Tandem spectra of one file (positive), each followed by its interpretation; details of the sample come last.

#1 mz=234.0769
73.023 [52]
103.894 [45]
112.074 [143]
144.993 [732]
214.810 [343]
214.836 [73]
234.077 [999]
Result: Best ion formula, uncertain: C7H17NNaO4S+. Estimated probability 0.50. Elutes at 2.3 min.
Fragment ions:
- m/z 112.074 C4H11NNaO+
- m/z 144.993 C3H6NaO3S+
- m/z 234.077 C7H17NNaO4S+ (precursor)
Ranked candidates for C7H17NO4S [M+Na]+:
- C[N+](C)(CCO)CCCS(=O)(=O)[O-] (0.16)
- none of these (0.84)

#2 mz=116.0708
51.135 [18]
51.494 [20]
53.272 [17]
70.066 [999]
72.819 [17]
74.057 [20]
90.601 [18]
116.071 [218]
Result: Proline, O=C(O)C1CCCN1; C5H9NO2, [M+H]+. No standard was run. Estimated probability 0.96. Elutes at 0.2 min.
Fragment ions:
- m/z 70.066 C4H8N+ pyrrolinium (proline/pyrrolidine immonium)
- m/z 116.071 C5H10NO2+ (precursor)
Ranked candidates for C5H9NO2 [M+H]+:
- Proline, O=C(O)C1CCCN1 (0.96)
- none of these (0.04)

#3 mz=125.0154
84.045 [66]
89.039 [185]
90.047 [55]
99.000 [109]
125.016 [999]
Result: Best ion formula, uncertain: C7H6Cl+. Possibly formed in the source. Estimated probability 0.63. Elutes at 3.0 min.
Fragment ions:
- m/z 89.039 C7H5+
- m/z 90.047 C7H6+•
- m/z 99.000 C5H4Cl+
- m/z 125.016 C7H6Cl+ (precursor)

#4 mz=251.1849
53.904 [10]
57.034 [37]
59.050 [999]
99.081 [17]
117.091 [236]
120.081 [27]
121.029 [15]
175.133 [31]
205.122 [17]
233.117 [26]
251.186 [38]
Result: Tentatively Tetrapropylene glycol, CC(O)COC(C)COC(C)COC(C)CO (C12H26O5, [M+H]+). Estimated probability 0.53. Elutes at 3.0 min.
Fragment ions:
- m/z 59.050 C3H7O+
- m/z 117.091 C6H13O2+
- m/z 251.186 C12H27O5+ (precursor)
Ranked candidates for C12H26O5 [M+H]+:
- Tetrapropylene glycol, CC(O)COC(C)COC(C)COC(C)CO (0.53)
- CC(O)COCC(C)OC(C)COCC(C)O (0.07)
- 1-[2-[2-(2-hydroxypropoxy)propoxy]propoxy]propan-2-ol, CC(O)COCC(C)OCC(C)OCC(C)O (0.06)
- 3-[3-[3-(3-hydroxypropoxy)propoxy]propoxy]propan-1-ol, OCCCOCCCOCCCOCCCO (0.04)
- none of these (0.30)

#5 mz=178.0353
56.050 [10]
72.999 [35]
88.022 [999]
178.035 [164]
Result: Ion C6H12NOS2+, likely [M+H]+ of C6H11NOS2; structure open. Estimated probability 0.81. Elutes at 2.9 min.
Fragment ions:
- m/z 88.022 C3H6NS+
- m/z 178.035 C6H12NOS2+ (precursor)

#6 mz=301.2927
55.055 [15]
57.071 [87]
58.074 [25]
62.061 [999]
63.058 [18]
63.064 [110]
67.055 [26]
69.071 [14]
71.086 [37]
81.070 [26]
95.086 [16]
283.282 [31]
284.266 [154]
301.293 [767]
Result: Likely Palmitoylethanolamide, CCCCCCCCCCCCCCCC(=O)NCCO or a close isomer (C18H37NO2, [M+H]+). The selected precursor is its M+1 isotope peak. Estimated probability 0.80. Elutes at 2.6 min.

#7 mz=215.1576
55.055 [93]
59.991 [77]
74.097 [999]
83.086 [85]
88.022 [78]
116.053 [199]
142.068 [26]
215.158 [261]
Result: [M+H]+ of C11H22N2S, probably 3-cyclohexyl-1,1-diethylthiourea, CCN(CC)C(=S)NC1CCCCC1. Estimated probability 0.77. Elutes at 2.7 min.
Fragment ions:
- m/z 55.055 C4H7+
- m/z 59.991 CH2NS+
- m/z 74.097 C4H12N+ from *N(CC)CC
- m/z 83.086 C6H11+ from *C1CCCCC1
- m/z 88.022 C3H6NS+
- m/z 116.053 C5H10NS+ from *C(=S)N(CC)CC
- m/z 215.158 C11H23N2S+ (precursor)
Ranked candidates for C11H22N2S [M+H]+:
- 3-cyclohexyl-1,1-diethylthiourea, CCN(CC)C(=S)NC1CCCCC1 (0.77)
- none of these (0.23)

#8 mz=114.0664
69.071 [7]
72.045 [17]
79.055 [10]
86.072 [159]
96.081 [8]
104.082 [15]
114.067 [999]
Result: Tentatively Creatinine, CN1CC(=O)NC1=N (C4H7N3O, [M+H]+). Estimated probability 0.54. Elutes at 0.2 min.
Fragment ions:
- m/z 72.045 C3H6NO+
- m/z 86.072 C3H8N3+
- m/z 114.067 C4H8N3O+ (precursor)
Ranked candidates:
- Creatinine, CN1CC(=O)NC1=N as [M+H]+ (0.54)
- Creatine, CN(CC(=O)O)C(=N)N as [M+H-H2O]+ (0.07)
- none of these (0.39)

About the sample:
Sample origin: Mus musculus
Acquired on: Thermo Q Exactive HF hybrid Orbitrap
Sample metadata: health: hyperglycemia-associated retinopathy (phase I ROP model); strain: C57BL/6J; extract: 80% methanol; material: Retina; method: HILIC; SeQuant ZIC-pHILIC (150 x 2.1mm, 5um); time: postnatal day 10; treatment: streptozotocin 50 mg/kg/day i.p. P1-P9
Title: Postnatal hyperglycemia alters amino acid profile in retinas
